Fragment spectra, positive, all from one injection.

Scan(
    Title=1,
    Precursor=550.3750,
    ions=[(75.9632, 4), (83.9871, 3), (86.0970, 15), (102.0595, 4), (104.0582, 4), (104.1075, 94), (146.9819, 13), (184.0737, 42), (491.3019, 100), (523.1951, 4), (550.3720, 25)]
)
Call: Fragments with one fitting formula: 104.1075 C5H14NO+, 86.0970 C5H12N+. Commonly read as 104.1075 (choline), though other structures fit. No confident formula. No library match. It comes off at 1.9 min. Energy setting: 25.

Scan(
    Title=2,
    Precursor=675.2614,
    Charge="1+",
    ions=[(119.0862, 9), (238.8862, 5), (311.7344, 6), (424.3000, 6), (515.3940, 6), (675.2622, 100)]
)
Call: Tentative composition C33H50KO8P2+. Another ion of the same compound would help confirm this. It comes off at 2.0 min. Energy setting: 25.

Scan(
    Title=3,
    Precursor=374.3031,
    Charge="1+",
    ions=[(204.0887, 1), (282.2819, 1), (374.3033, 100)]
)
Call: Composition C22H41NNaO2+; not identified further. Another ion of the same compound would help confirm this. It comes off at 2.0 min. Energy setting: 25.

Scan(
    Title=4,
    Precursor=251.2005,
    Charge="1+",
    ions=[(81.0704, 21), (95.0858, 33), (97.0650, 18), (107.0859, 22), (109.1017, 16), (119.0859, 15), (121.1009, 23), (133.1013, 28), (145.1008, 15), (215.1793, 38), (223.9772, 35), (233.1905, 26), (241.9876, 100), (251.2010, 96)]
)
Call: Composition C16H27O2+; not identified further. (p = 0.91). It comes off at 2.0 min. Energy setting: 25.
Peaks: 251.2010 C16H27O2+ precursor | 233.1905 C16H25O+ (loss of H2O) | 133.1013 C10H13+ | 121.1009 C9H13+ | 119.0859 C9H11+ | 109.1017 C8H13+ | 107.0859 C8H11+ | 97.0650 C6H9O+ | 95.0858 C7H11+ | 81.0704 C6H9+

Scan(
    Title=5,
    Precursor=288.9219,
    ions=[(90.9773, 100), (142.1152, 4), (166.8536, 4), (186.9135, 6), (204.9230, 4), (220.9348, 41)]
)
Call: Reads as inorganic or metal-containing ion. (p = 0.80). It comes off at 2.1 min. Energy setting: 25.

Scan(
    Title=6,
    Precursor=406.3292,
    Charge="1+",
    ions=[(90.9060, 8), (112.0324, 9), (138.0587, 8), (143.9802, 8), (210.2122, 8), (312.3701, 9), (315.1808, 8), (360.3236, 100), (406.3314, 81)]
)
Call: Tentative composition C23H45NNaO3+. This scan alone may not settle the call. It comes off at 2.1 min. Energy setting: 25.

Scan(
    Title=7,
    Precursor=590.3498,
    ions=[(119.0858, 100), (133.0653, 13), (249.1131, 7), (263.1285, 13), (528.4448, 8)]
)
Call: Fragments with one fitting formula: 119.0858 C9H11+. Candidate ion formulas, none certain: C36H48NO6+ (88% of fragment height). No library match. It comes off at 1.9 min. Energy setting: 25.

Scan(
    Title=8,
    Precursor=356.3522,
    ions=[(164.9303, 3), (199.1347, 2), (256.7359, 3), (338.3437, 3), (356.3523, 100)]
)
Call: Composition C22H46NO2+; not identified further. It comes off at 2.1 min. Energy setting: 25.

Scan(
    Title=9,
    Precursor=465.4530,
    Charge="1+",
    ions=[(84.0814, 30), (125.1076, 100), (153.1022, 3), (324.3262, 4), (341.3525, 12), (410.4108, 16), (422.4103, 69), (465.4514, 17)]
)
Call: Fragments with one fitting formula: 125.1076 C7H13N2+, 84.0814 C5H10N+. Commonly read as 84.0814 (lysine or pipecolate immonium), though other structures fit. No confident formula. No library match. It comes off at 2.1 min. Energy setting: 25.

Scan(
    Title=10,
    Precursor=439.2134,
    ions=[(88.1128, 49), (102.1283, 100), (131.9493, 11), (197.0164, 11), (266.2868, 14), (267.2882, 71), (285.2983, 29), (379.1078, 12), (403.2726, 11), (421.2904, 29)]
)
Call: Fragments with one fitting formula: 102.1283 C6H16N+, 88.1128 C5H14N+. No confident formula. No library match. It comes off at 2.1 min. Energy setting: 25.

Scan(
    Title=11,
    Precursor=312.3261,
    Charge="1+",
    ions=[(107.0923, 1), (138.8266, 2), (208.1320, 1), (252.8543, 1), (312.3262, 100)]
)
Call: Tentative composition C20H42NO+. This scan alone may not settle the call. It comes off at 2.1 min. Energy setting: 25.

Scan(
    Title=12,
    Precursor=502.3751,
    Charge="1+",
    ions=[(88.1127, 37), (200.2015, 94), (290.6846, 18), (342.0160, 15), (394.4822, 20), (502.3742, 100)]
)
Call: Fragments with one fitting formula: 88.1127 C5H14N+. Candidate ion formulas, none certain: C27H52NO7+ (56% of fragment height). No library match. It comes off at 2.2 min. Energy setting: 25.

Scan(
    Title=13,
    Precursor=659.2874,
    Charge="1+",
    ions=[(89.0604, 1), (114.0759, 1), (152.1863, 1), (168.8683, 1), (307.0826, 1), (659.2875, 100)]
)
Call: Tentative composition C33H50NaO8P2+. Another ion of the same compound would help confirm this. It comes off at 2.1 min. Energy setting: 25.

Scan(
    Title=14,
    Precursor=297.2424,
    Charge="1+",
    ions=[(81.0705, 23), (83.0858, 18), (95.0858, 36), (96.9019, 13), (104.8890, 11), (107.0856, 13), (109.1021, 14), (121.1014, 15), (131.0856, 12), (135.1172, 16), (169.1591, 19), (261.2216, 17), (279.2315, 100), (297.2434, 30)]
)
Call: Composition C18H33O3+; not identified further. (p = 1.00). It comes off at 2.0 min. Energy setting: 25.
Peaks: 297.2434 C18H33O3+ precursor | 261.2216 C18H29O+ (loss of 2 H2O) | 169.1591 C11H21O+ | 135.1172 C10H15+ | 131.0856 C10H11+ | 121.1014 C9H13+ | 109.1021 C8H13+ | 107.0856 C8H11+ | 95.0858 C7H11+ | 83.0858 C6H11+ | 81.0705 C6H9+

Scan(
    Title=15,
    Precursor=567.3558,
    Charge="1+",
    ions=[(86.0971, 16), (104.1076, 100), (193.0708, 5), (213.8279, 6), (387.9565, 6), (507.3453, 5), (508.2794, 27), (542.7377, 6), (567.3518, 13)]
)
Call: Fragments with one fitting formula: 104.1076 C5H14NO+, 86.0971 C5H12N+. Commonly read as 104.1076 (choline), 86.0971 (leucine or isoleucine immonium), though other structures fit. No confident formula. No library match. It comes off at 2.0 min. Energy setting: 25.

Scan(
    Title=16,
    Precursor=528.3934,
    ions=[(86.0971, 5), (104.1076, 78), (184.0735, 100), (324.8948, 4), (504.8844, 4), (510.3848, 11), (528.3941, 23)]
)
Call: Precursor loses H2O to 510.3848. Fragments with one fitting formula: 104.1076 C5H14NO+, 86.0971 C5H12N+. Commonly read as 104.1076 (choline), though other structures fit. No confident formula. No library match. It comes off at 2.1 min. Energy setting: 25.

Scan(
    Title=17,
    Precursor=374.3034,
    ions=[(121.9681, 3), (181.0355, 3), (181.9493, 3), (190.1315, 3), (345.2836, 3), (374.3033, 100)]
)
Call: Composition C22H41NNaO2+; not identified further. Another ion of the same compound would help confirm this. It comes off at 2.2 min. Energy setting: 25.

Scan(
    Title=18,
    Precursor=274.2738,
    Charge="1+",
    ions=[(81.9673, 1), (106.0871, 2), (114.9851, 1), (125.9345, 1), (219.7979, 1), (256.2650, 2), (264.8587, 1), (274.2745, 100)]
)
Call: Tentative composition C16H36NO2+. It comes off at 1.9 min. Energy setting: 25.

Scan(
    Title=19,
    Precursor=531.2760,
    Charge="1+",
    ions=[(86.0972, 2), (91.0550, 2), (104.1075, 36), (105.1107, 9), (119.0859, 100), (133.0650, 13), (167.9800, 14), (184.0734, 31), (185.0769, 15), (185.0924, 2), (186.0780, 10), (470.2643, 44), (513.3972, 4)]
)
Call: Fragments with one fitting formula: 119.0859 C9H11+, 104.1075 C5H14NO+. Commonly read as 104.1075 (choline), though other structures fit. No confident formula. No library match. It comes off at 2.0 min. Energy setting: 25.

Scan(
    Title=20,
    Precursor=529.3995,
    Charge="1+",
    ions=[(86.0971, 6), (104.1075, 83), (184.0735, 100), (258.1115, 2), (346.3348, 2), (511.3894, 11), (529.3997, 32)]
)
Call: Fragments with one fitting formula: 104.1075 C5H14NO+, 86.0971 C5H12N+. Commonly read as 104.1075 (choline), though other structures fit. Candidate ion formulas, none certain: C25H58N2O7P+ (100% of fragment height). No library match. It comes off at 2.0 min. Energy setting: 25.

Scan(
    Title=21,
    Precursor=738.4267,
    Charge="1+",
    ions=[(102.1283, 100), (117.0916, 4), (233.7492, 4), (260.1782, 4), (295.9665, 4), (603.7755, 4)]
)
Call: Fragments with one fitting formula: 102.1283 C6H16N+. Candidate ion formulas, none certain: C35H64NO15+ (80% of fragment height). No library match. It comes off at 2.1 min. Energy setting: 25.

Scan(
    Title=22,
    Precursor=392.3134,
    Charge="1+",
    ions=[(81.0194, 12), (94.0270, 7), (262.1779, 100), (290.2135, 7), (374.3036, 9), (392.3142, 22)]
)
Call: No confident formula. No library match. It comes off at 2.0 min. Energy setting: 25.

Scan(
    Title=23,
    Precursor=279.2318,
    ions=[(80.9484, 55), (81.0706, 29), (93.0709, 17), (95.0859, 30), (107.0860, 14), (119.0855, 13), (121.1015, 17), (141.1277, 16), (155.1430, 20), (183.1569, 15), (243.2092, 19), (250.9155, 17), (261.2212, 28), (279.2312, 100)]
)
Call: Precursor loses H2O to 261.2212. Fragments with one fitting formula: 121.1015 C9H13+, 119.0855 C9H11+, 107.0860 C8H11+, 95.0859 C7H11+, 93.0709 C7H9+, 81.0706 C6H9+. No confident formula. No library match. It comes off at 2.1 min. Energy setting: 25.

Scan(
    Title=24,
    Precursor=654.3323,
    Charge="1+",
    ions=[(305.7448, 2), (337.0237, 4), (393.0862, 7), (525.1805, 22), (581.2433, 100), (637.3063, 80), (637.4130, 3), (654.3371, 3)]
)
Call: Tentative composition C33H54NO8P2+. It comes off at 2.1 min. Energy setting: 25.

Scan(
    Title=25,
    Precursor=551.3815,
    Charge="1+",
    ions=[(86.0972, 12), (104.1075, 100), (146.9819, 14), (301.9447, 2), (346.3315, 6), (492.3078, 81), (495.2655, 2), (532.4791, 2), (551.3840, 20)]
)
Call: Fragments with one fitting formula: 104.1075 C5H14NO+, 86.0972 C5H12N+. Commonly read as 104.1075 (choline), though other structures fit. No confident formula. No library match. It comes off at 2.0 min. Energy setting: 25.

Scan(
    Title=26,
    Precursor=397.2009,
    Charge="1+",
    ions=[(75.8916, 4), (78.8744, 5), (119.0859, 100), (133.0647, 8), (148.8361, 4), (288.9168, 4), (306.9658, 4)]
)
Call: Tentative composition C24H29O5+. (p = 0.71). It comes off at 1.9 min. Energy setting: 25.
Peaks: 133.0647 C9H9O+ | 119.0859 C9H11+

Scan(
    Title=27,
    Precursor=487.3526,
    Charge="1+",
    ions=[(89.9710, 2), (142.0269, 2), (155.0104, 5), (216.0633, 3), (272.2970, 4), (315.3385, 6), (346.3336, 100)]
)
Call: Candidate ion formulas, none certain: C29H47N2O4+ (75% of fragment height). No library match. It comes off at 2.0 min. Energy setting: 25.

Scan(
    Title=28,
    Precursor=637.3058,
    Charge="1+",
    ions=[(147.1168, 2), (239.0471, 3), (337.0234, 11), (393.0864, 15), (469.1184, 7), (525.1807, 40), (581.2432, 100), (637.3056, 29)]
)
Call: Tentative composition C33H51O8P2+. Another ion of the same compound would help confirm this. It comes off at 2.1 min. Energy setting: 25.

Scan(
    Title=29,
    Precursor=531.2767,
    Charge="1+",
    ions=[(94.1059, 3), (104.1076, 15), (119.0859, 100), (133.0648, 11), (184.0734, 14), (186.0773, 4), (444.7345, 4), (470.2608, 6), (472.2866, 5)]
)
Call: Candidate ion formulas, none certain: C24H44N4O5PS+ (88% of fragment height). The first would be C24H43N4O5PS as [M+H]+. Assuming C24H44N4O5PS+: main product ions: 470.2608 C23H41N3O3PS+, 119.0859 C9H11+, 104.1076 C5H14NO+. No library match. It comes off at 2.2 min. Energy setting: 25.

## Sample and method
Source: Homo sapiens
Instrument: Thermo Q Exactive Orbitrap
Sample: medium: DMEM with 10% fetal bovine serum; genotype: STBD1 knockdown (shSTBD1); extract: methanol-chloroform lipid extraction; method: positive ion mode; material: renal cancer cells; strain: RCC4
Study: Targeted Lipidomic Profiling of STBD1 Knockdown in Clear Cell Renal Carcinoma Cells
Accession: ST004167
